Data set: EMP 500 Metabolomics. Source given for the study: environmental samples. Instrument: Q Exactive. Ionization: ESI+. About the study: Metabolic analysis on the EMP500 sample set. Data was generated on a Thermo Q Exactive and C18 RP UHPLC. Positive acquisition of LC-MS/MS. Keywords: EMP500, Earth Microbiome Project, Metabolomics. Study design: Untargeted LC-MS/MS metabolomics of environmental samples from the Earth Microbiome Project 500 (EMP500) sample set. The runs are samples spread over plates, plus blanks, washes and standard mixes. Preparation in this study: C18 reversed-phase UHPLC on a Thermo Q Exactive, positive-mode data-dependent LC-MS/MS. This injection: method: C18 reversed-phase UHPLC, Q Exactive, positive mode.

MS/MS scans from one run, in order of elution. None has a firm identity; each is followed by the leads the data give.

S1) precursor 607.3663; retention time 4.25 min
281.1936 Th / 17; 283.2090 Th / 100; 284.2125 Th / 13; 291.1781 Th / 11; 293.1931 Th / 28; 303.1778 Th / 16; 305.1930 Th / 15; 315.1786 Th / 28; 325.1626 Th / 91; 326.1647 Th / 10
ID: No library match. No formula scored well.

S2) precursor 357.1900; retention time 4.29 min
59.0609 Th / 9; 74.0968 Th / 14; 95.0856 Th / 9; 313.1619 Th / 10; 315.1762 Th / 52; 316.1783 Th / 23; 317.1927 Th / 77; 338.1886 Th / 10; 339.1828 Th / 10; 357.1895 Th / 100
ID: Tentative composition C18H29O7+. This spectrum alone may not be enough to confirm it.

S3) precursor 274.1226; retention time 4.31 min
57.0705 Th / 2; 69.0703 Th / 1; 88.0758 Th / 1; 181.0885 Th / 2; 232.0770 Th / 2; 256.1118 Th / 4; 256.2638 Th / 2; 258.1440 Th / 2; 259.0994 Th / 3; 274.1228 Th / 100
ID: Ion C19H16NO+, likely [M+H]+ of C19H15NO; structure open.

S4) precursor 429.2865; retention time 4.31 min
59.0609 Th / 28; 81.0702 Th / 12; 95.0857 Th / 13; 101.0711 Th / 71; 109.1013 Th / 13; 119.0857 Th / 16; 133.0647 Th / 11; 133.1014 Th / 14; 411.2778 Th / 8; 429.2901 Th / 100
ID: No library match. Formula candidates: C24H37N4O3+ (score 0.74, explains 89%). If right, neutral C24H36N4O3, [M+H]+. Under C24H37N4O3+: fragments: 133.1014 C10H13+, 133.0647 C9H9O+, 119.0857 C9H11+, 109.1013 C8H13+, 101.0711 C4H9N2O+, 95.0857 C7H11+, 81.0702 C6H9+, 59.0609 C2H7N2+.

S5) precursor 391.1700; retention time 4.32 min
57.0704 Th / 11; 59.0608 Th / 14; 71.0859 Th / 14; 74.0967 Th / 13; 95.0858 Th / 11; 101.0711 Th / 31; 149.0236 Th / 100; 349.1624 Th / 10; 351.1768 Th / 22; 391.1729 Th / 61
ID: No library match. Formula candidates: C16H27N2O9+ (score 0.33, explains 80%). Small ions: 101.0711 C4H9N2O+, 95.0858 C7H11+, 74.0967 C4H12N+, 71.0859 C5H11+, 59.0608 C2H7N2+, 57.0704 C4H9+.

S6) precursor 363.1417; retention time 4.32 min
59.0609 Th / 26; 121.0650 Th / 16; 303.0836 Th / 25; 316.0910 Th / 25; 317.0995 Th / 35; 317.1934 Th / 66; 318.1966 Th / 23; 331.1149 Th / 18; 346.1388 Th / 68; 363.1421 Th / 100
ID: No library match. No formula scored well. Neutral losses: CH4O to 331.1149, C2H6O to 317.0995. Small ions: 121.0650 C8H9O+, 59.0609 C2H7N2+.

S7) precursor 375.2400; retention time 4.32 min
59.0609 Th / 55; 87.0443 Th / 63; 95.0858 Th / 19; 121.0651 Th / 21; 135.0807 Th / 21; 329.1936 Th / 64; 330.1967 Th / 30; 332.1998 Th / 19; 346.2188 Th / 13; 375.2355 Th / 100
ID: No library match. No formula scored well. Small ions: 135.0807 C9H11O+, 121.0651 C8H9O+, 95.0858 C7H11+, 87.0443 C4H7O2+, 59.0609 C2H7N2+.

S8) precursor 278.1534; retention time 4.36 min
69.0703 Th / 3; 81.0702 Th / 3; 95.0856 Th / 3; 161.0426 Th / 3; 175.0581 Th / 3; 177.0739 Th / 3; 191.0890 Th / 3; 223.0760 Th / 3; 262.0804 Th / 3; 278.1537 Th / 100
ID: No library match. No formula scored well. Small ions: 95.0856 C7H11+, 81.0702 C6H9+, 69.0703 C5H9+.
